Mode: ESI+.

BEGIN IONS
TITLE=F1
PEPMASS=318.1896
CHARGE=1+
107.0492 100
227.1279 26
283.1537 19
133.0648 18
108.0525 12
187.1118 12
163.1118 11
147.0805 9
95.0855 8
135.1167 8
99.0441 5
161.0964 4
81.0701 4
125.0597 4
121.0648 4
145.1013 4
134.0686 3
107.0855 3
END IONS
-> Ion formula probably C15H28NO6+. This ion alone may not settle the call. Confidence 0.75. RT 3.1 min.
Peak assignments: 81.0701 C6H9+ | 95.0855 C7H11+ | 99.0441 C5H7O2+ | 107.0492 C7H7O+ | 133.0648 C9H9O+ | 135.1167 C10H15+ | 147.0805 C10H11O+ | 161.0964 C11H13O+ | 163.1118 C11H15O+ | 187.1118 C13H15O+ | 227.1279 C12H19O4+ | 283.1537 C15H23O5+

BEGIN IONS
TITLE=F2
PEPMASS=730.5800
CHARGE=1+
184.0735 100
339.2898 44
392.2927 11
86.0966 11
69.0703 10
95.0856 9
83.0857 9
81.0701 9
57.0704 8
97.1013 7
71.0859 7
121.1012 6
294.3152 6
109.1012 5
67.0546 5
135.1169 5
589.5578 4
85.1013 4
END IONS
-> Small ions: 109.1012 C8H13+, 97.1013 C7H13+, 95.0856 C7H11+, 86.0966 C5H12N+, 83.0857 C6H11+, 81.0701 C6H9+, 71.0859 C5H11+, 69.0703 C5H9+, 67.0546 C5H7+, 57.0704 C4H9+. RT 7.7 min.

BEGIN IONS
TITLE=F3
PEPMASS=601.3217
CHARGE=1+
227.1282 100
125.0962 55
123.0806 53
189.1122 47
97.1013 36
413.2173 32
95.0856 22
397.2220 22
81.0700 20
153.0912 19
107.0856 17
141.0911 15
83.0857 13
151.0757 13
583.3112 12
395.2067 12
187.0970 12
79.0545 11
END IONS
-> Ion C30H49O12+, likely [M+H]+ of C30H48O12; structure open. This scan alone may not settle the call. Confidence 0.87. RT 4.8 min.
Peak assignments: 79.0545 C6H7+ | 81.0700 C6H9+ | 83.0857 C6H11+ | 95.0856 C7H11+ | 97.1013 C7H13+ | 107.0856 C8H11+ | 141.0911 C8H13O2+ | 151.0757 C9H11O2+ | 153.0912 C9H13O2+ | 187.0970 C9H15O4+ | 189.1122 C9H17O4+ | 227.1282 C12H19O4+ | 395.2067 C21H31O7+ | 397.2220 C21H33O7+ | 413.2173 C21H33O8+ | 583.3112 C30H47O11+

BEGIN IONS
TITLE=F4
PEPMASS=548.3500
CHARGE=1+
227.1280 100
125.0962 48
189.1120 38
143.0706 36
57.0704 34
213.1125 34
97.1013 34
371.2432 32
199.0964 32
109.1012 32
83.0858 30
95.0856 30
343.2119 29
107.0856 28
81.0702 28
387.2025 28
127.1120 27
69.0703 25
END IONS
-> Ion C24H54NO10S+, likely [M+NH4]+ of C24H50O10S; structure open. This scan alone may not settle the call. Confidence 0.80. RT 5.2 min.
Ranked candidates for C24H50O10S [M+NH4]+: CCCCCCCCCCCCOCCOCCOCCOCCOCCOCCOS(=O)(=O)O (42%) | none of these (58%)
Peak assignments: 57.0704 C4H9+ | 69.0703 C5H9+ | 81.0702 C6H9+ | 83.0858 C6H11+ | 95.0856 C7H11+ | 97.1013 C7H13+ | 107.0856 C8H11+ | 109.1012 C8H13+ | 127.1120 C8H15O+ | 143.0706 C7H11O3+ | 189.1120 C9H17O4+ | 199.0964 C10H15O4+ | 213.1125 C11H17O4+ | 227.1280 C12H19O4+

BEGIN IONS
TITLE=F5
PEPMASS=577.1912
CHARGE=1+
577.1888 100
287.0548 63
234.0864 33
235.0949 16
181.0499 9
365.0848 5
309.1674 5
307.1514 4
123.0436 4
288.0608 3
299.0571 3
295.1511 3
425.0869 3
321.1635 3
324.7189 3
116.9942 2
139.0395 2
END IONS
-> Ion C26H34NaO13+, likely [M+Na]+ of C26H34O13; structure open. Class: Tannins. This scan alone may not settle the call. Confidence 0.88. RT 2.6 min.
Ranked candidates for C26H34O13 [M+Na]+: COc1cc(C(=O)OCC2OC(Oc3c(OC)cc(CCCO)cc3OC)C(O)C(O)C2O)cc(OC)c1O (in silico) (16%) | none of these (84%)
Peak assignments: 123.0436 C7H7O2+ | 181.0499 C9H9O4+ | 234.0864 C11H15NaO4+• | 235.0949 C11H16NaO4+ | 287.0548 C15H11O6+ | 295.1511 C14H24NaO5+ | 299.0571 C7H16NaO11+ | 307.1514 C15H24NaO5+ | 309.1674 C15H26NaO5+ | 577.1888 C26H34NaO13+ precursor

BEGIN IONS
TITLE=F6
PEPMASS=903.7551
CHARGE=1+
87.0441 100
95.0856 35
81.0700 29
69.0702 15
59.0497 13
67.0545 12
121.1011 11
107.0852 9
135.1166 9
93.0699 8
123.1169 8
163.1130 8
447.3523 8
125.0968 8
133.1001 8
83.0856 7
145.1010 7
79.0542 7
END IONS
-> Small ions: 145.1010 C11H13+, 135.1166 C10H15+, 123.1169 C9H15+, 107.0852 C8H11+, 95.0856 C7H11+, 93.0699 C7H9+, 87.0441 C4H7O2+, 83.0856 C6H11+, 81.0700 C6H9+, 79.0542 C6H7+, 69.0702 C5H9+, 67.0545 C5H7+, 59.0497 C3H7O+. RT 7.6 min.

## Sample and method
Source: Homo sapiens
Instrument: Q Exactive
Material: arm skin
Method: C18 positive ESI, Q Exactive
Extract: ethanol-water (9:1)
Clinical group: healthy
Project: Amerindians UrbanizationGradient
